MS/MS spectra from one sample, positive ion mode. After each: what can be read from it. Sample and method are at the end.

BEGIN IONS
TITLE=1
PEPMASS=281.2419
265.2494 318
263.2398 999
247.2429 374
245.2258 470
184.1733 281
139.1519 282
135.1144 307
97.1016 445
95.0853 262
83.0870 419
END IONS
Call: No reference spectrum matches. Formula: undetermined. Observed at 434 s.

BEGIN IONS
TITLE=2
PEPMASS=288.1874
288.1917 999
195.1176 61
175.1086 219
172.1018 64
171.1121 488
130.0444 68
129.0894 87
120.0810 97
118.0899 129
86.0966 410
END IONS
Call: Likely formula C13H25N3O4 ([M+H]+, ion C13H26N3O4+). A better scan would help confirm this. Observed at 135 s.
Peaks: 288.1917 C13H26N3O4+ precursor; 175.1086 C7H15N2O3+; 171.1121 C8H15N2O2+; 120.0810 C8H10N+; 86.0966 C5H12N+
Possible structures for C13H25N3O4 [M+H]+ (probability): 0.22 Leu-Gly-Val, CC(C)CC(N)C(=O)NCC(=O)NC(C(=O)O)C(C)C; 0.14 Ile-Gly-Val, CCC(C)C(N)C(=O)NCC(=O)NC(C(=O)O)C(C)C; 0.64 something else

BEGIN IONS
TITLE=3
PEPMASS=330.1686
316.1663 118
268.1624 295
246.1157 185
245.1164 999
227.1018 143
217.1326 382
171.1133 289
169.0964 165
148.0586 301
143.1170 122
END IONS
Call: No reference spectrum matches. Formula: undetermined. Observed at 177 s.

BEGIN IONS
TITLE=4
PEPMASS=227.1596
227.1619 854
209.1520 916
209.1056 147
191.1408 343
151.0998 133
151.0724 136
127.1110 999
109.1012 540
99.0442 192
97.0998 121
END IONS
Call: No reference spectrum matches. Candidate ion formulas, none certain: C11H24NaO3+ (score 0.19, explains 59%). Precursor loses H2O to 209.1520, 2 H2O to 191.1408. Observed at 186 s.

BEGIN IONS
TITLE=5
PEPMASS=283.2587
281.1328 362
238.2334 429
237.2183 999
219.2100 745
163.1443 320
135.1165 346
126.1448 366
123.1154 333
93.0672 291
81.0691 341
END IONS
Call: Best ion formula, uncertain: C18H35O2+. Observed at 419 s.

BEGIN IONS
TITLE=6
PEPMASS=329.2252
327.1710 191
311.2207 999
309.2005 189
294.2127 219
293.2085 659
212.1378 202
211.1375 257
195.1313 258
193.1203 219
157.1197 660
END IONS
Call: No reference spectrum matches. Formula: undetermined. Precursor loses 2 H2O to 293.2085. Observed at 271 s.

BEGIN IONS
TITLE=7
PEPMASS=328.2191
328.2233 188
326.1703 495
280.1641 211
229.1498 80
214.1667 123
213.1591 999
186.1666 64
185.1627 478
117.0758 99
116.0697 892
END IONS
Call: [M+H]+ of C16H29N3O4; a weak lead is Ile-Val-Pro, CCC(C)C(N)C(=O)NC(C(=O)N1CCCC1C(=O)O)C(C)C or something close to it. Class: Carboxylic acids and derivatives. Observed at 138 s.
Peaks: 328.2233 C16H30N3O4+ precursor; 280.1641 C14H22N3O3+; 213.1591 C11H21N2O2+; 116.0697 C5H10NO2+
Possible structures for C16H29N3O4 [M+H]+ (probability): 0.29 Val-Leu-Pro, CC(C)CC(NC(=O)C(N)C(C)C)C(=O)N1CCCC1C(=O)O; 0.14 Val-Ile-Pro, CCC(C)C(NC(=O)C(N)C(C)C)C(=O)N1CCCC1C(=O)O; 0.06 Ile-Val-Pro, CCC(C)C(N)C(=O)NC(C(=O)N1CCCC1C(=O)O)C(C)C; 0.05 Leu-Val-Pro, CC(C)CC(N)C(=O)NC(C(=O)N1CCCC1C(=O)O)C(C)C; 0.46 something else

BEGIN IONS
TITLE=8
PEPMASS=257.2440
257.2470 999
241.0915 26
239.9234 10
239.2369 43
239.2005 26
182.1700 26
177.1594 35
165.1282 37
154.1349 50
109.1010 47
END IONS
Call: Best ion formula, uncertain: C16H33O2+. A better scan would help confirm this. Observed at 451 s.

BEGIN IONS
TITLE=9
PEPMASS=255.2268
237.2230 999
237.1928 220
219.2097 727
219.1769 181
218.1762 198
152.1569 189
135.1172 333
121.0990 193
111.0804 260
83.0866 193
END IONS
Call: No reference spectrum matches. Formula: undetermined. Precursor loses 2 H2O to 219.2097. Observed at 345 s.

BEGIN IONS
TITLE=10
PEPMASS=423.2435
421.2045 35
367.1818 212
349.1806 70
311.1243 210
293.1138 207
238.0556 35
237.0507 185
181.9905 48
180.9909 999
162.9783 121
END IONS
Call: Likely dibutyl 2-dibutoxyphosphorylbutanedioate, CCCCOC(=O)CC(C(=O)OCCCC)P(=O)(OCCCC)OCCCC (C20H39O7P, [M+H]+). Observed at 402 s.
Peaks: 349.1806 C16H30O6P+; 311.1243 C12H24O7P+; 293.1138 C12H22O6P+; 237.0507 C8H14O6P+; 180.9909 C4H6O6P+; 162.9783 C4H4O5P+
Possible structures for C20H39O7P [M+H]+ (probability): 0.72 dibutyl 2-dibutoxyphosphorylbutanedioate, CCCCOC(=O)CC(C(=O)OCCCC)P(=O)(OCCCC)OCCCC; 0.28 something else

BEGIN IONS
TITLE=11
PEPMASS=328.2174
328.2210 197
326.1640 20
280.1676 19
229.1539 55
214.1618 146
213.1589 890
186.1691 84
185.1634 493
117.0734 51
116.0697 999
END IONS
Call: [M+H]+ of C16H29N3O4; a weak lead is Ile-Val-Pro, CCC(C)C(N)C(=O)NC(C(=O)N1CCCC1C(=O)O)C(C)C or something close to it. Class: Carboxylic acids and derivatives. Observed at 142 s.
Peaks: 328.2210 C16H30N3O4+ precursor; 229.1539 C11H21N2O3+; 213.1589 C11H21N2O2+; 185.1634 C10H21N2O+; 116.0697 C5H10NO2+
Possible structures for C16H29N3O4 [M+H]+ (probability): 0.29 Val-Leu-Pro, CC(C)CC(NC(=O)C(N)C(C)C)C(=O)N1CCCC1C(=O)O; 0.14 Val-Ile-Pro, CCC(C)C(NC(=O)C(N)C(C)C)C(=O)N1CCCC1C(=O)O; 0.06 Ile-Val-Pro, CCC(C)C(N)C(=O)NC(C(=O)N1CCCC1C(=O)O)C(C)C; 0.05 Leu-Val-Pro, CC(C)CC(N)C(=O)NC(C(=O)N1CCCC1C(=O)O)C(C)C; 0.46 something else

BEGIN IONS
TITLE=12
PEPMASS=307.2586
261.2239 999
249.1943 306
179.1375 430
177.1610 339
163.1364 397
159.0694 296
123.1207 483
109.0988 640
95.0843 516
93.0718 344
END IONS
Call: The ion is C20H35O2+. A better scan would help confirm this. Observed at 420 s.

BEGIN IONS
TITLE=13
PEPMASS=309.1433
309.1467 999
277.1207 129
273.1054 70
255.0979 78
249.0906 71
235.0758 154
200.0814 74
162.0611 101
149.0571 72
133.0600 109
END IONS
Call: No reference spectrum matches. Formula: undetermined. Precursor loses CH4O to 277.1207. Observed at 293 s.

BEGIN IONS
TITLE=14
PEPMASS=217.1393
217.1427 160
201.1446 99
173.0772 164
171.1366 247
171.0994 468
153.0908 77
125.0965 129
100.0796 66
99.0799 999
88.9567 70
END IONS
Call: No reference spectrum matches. Formula: undetermined. Precursor loses CH2O2 to 171.1366, C2H6O to 171.0994. Observed at 254 s.

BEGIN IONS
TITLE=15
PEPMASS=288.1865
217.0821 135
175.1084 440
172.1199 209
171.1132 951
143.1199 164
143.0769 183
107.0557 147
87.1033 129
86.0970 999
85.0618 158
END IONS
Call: Likely formula C13H25N3O4 ([M+H]+, ion C13H26N3O4+). A better scan would help confirm this. Observed at 139 s.
Peaks: 175.1084 C7H15N2O3+; 171.1132 C8H15N2O2+; 86.0970 C5H12N+
Possible structures for C13H25N3O4 [M+H]+ (probability): 0.22 Leu-Gly-Val, CC(C)CC(N)C(=O)NCC(=O)NC(C(=O)O)C(C)C; 0.14 Ile-Gly-Val, CCC(C)C(N)C(=O)NCC(=O)NC(C(=O)O)C(C)C; 0.64 something else

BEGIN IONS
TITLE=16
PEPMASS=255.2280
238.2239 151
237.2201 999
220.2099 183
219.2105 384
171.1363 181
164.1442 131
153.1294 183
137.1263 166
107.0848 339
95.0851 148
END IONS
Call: Best ion formula, uncertain: C16H31O2+. Observed at 346 s.
Peaks: 237.2201 C16H29O+; 219.2105 C16H27+; 153.1294 C10H17O+; 107.0848 C8H11+; 95.0851 C7H11+

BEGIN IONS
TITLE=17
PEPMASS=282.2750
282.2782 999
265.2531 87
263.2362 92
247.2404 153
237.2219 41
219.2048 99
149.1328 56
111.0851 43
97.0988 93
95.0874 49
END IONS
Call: Best ion formula, uncertain: C18H36NO+. A better scan would help confirm this. Observed at 433 s.

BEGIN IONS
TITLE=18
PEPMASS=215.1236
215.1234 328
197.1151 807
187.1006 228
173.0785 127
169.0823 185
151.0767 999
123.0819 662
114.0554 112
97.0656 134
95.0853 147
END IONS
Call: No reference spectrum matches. Formula: undetermined. Precursor loses H2O to 197.1151, C3H6 to 173.0785, C2H6O to 169.0823. Observed at 219 s.

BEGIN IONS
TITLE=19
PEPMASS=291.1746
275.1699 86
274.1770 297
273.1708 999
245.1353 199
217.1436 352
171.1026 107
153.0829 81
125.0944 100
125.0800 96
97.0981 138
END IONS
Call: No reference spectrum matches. Formula: undetermined. Precursor loses C2H6O to 245.1353. Observed at 243 s.

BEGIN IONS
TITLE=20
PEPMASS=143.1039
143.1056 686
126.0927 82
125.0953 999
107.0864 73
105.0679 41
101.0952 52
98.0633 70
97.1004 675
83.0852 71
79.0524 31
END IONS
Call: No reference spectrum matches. Formula: undetermined. Precursor loses H2O to 125.0953, CH2O2 to 97.1004. Small ions: 97.1004 C7H13+. Observed at 173 s.

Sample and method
Organism or sample type: Mus musculus
Acquired on: maXis
Preparation in this study: Mouse samples and SA113 culture extracts (EtOAc/CHCl3 or MeOH) analysed by LC-MS on a maXis qTOF instrument.
Group: G3
Study: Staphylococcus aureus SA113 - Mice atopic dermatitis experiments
Keywords: atopic dermatitis, Staphylococcus aureus
MassIVE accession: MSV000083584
